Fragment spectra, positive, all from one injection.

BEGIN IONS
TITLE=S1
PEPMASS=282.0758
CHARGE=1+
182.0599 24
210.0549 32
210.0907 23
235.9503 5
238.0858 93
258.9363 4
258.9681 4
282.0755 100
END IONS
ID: C16H12NO4+; most likely C16H11NO4 as [M+H]+. No structure assigned. Confidence 0.79. tR 0.5 min.
Peak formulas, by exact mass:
  282.0755 precursor
  238.0858 C15H12NO2+ (loss of CO2)
  210.0549 C13H8NO2+ (loss of C3H4O2)
  182.0599 C12H8NO+

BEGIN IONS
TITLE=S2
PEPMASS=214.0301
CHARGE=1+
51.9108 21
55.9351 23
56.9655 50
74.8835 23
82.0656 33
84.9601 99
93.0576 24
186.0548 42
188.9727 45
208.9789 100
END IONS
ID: Likely inorganic or metal-containing ion. Confidence 0.65. tR 2.5 min.

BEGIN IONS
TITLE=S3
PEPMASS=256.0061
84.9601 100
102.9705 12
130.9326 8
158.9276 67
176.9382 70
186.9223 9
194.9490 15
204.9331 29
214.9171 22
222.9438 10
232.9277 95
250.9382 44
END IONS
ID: Likely inorganic or metal-containing ion. Confidence 0.65. tR 2.6 min.

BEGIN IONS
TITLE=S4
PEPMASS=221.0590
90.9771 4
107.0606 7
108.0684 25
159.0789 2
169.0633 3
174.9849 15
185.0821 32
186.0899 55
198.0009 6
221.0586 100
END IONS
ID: C10H10ClN4+; most likely C10H9ClN4 as [M+H]+. No structure assigned. A better scan would help confirm this. Confidence 0.91. tR 2.9 min.
Peak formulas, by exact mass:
  221.0586 precursor
  186.0899 C10H10N4+•
  185.0821 C10H9N4+ (loss of HCl)
  108.0684 C6H8N2+•
  107.0606 C6H7N2+
Structure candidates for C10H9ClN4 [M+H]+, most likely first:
  4-N-(6-chloropyridazin-3-yl)benzene-1,4-diamine, Nc1ccc(Nc2ccc(Cl)nn2)cc1 (26%)
  4-N-(5-chloropyrimidin-2-yl)benzene-1,4-diamine, Nc1ccc(Nc2ncc(Cl)cn2)cc1 (4%)
  Nc1ccc(Nc2nccc(Cl)n2)cc1 (in silico) (3%)
  none of these (67%)

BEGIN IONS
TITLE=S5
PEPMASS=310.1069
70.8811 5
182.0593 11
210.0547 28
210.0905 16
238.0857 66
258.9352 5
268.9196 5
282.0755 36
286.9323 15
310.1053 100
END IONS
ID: Neutral losses: C2H4 to 282.0755. Tentative formulas, best first: C10H20N3O6S+ 0.43. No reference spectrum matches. tR 4.2 min.

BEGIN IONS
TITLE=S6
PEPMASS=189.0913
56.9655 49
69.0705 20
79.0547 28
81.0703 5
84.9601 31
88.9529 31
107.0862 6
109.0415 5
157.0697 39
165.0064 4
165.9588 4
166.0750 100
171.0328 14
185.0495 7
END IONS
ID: Fragments with one fitting formula: 107.0862 C8H11+, 79.0547 C6H7+, 69.0705 C5H9+. No confident formula. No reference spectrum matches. tR 4.3 min.

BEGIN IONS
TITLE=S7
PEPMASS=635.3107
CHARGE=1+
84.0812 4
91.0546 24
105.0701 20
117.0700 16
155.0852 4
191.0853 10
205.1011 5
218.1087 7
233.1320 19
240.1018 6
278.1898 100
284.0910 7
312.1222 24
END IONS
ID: Fragments with one fitting formula: 117.0700 C9H9+, 105.0701 C8H9+, 91.0546 C7H7+. Commonly read as 91.0546 (benzyl or tropylium), though other structures fit. No confident formula. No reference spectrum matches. tR 4.5 min.

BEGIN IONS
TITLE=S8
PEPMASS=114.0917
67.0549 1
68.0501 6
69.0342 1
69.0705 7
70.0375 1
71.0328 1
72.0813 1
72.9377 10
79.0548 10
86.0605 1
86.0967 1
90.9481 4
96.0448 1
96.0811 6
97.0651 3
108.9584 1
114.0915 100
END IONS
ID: C6H12NO+; most likely C6H11NO as [M+H]+. No structure assigned. Confidence 0.76. tR 4.9 min.
Peak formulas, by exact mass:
  114.0915 precursor
  97.0651 C6H9O+ (loss of NH3)
  96.0811 C6H10N+ (loss of H2O)
  86.0967 C5H12N+ (loss of CO)
  86.0605 C4H8NO+ (loss of C2H4)
  79.0548 C6H7+ (loss of H2O + NH3)
  72.0813 C4H10N+ (loss of C2H2O)
  69.0705 C5H9+ (loss of CH3NO)
  69.0342 C4H5O+ (loss of C2H7N)
  68.0501 C4H6N+ (loss of C2H6O)
  67.0549 C5H7+ (loss of CH5NO)
Structure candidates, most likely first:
  Caprolactam, OC1=NCCCCC1 as [M+H]+ (34%)
  Aminocaproic acid, NCCCCCC(=O)O as [M+H-H2O]+ (4%)
  none of these (62%)

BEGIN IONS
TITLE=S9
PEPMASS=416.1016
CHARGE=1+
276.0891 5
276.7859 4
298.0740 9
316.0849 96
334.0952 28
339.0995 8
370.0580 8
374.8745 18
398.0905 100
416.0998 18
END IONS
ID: Tentative formulas, best first: C20H19ClN3O5+ 0.08. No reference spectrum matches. tR 5.5 min.

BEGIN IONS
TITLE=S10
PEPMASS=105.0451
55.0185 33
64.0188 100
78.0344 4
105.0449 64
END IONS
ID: Tentative composition C6H5N2+. A better scan would help confirm this. Confidence 0.89. tR 10.9 min.
Peak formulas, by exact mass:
  105.0449 precursor
  78.0344 C5H4N+ (loss of HCN)
  64.0188 C4H2N+ (loss of C2H3N)

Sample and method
Instrument: Q Exactive Plus
Extract: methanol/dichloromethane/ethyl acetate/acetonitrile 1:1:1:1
Run type: standard
Method: C18 reverse phase, positive mode, Q Exactive Plus
Title: Universtiy of Oklahoma USA soils 2019
Tags: soil, citizen science
